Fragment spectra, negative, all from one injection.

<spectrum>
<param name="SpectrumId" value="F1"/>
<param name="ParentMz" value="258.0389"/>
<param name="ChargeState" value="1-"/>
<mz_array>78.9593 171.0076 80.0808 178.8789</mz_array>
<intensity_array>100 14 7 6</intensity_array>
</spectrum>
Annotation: Reads as inorganic or metal-containing ion. Estimated probability 0.65. Retention 823 s. Collision energy 53.

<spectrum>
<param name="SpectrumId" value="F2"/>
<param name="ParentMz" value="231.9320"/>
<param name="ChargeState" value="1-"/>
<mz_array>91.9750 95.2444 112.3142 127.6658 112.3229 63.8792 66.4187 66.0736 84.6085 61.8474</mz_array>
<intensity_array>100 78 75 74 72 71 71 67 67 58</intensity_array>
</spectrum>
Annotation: Reads as inorganic or metal-containing ion. This scan alone may not settle the call. Estimated probability 0.78. Retention 823 s. Collision energy 53.

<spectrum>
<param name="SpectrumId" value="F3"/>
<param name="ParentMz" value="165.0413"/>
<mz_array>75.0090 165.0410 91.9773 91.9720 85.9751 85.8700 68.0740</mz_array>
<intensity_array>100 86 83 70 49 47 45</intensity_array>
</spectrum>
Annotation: Best ion formula, uncertain: C5H9O6-. Much of the strong signal is not assigned to this ion. Retention 826 s. Collision energy 53.

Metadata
Source: Rattus norvegicus
Mass spectrometer: Thermo Q Exactive Orbitrap
Sample: health: control (group housed); time: 3 weeks treatment; treatment: vehicle (saline); material: serum; group: Control; chromatography: HILIC; SeQuant ZIC-HILIC (150 x 2.1mm,5um)
Title: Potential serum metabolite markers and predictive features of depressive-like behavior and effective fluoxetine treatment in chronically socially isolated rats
